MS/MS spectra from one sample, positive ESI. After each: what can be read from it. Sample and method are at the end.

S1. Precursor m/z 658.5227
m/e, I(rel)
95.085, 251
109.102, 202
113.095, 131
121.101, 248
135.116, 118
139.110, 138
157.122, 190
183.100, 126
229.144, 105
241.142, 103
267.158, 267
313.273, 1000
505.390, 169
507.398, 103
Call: Tentative composition C37H72NO8+. Observed at 16.0 min.

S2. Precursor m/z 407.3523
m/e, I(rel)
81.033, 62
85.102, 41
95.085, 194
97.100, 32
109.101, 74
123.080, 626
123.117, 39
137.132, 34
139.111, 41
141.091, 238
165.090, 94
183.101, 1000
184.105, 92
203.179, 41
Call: Ranked ion formulas (unconfirmed): C26H47O3+ (score 0.67, explains 90%). Observed at 16.0 min.

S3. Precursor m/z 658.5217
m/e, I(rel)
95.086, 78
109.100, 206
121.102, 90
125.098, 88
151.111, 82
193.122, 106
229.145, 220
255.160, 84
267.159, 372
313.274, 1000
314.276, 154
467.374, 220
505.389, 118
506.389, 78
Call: Tentative composition C37H72NO8+. Observed at 16.1 min.

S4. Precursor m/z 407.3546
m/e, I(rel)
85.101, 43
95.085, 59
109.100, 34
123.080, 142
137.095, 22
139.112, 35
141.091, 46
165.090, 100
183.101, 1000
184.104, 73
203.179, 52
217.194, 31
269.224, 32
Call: Ranked ion formulas (unconfirmed): C26H47O3+ (score 0.52, explains 90%). Observed at 16.1 min.

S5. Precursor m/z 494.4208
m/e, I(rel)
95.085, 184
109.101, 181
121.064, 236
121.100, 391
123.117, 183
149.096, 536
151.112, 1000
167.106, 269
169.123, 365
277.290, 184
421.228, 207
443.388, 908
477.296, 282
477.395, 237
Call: Mass differences fit NH3 to 477.395. C30H56NO4+; most likely C30H52O4 as [M+NH4]+. No structure assigned. (p = 0.81). Observed at 16.1 min.

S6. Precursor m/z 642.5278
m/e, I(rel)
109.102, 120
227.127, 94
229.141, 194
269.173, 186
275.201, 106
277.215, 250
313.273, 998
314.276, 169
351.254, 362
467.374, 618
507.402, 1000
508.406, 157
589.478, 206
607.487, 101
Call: Mass differences fit H2O + NH3 to 607.487. C37H72NO7+; most likely C37H68O7 as [M+NH4]+. No structure assigned. (p = 0.74). Observed at 16.1 min.

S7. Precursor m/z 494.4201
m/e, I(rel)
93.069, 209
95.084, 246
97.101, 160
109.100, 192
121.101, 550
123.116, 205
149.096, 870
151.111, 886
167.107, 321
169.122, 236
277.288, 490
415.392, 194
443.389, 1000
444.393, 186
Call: C30H56NO4+; most likely C30H52O4 as [M+NH4]+. No structure assigned. (p = 0.84). Observed at 16.2 min.

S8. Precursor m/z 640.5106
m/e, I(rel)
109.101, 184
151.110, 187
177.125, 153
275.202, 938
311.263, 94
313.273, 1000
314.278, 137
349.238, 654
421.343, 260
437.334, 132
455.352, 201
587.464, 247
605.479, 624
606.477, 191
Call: No annotation. Observed at 16.2 min.

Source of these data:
Sample origin: Euphorbia milii
MS platform: Maxis II q-TOF
Preparation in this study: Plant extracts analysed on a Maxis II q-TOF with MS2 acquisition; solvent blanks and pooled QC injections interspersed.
Data set: Various plant parts
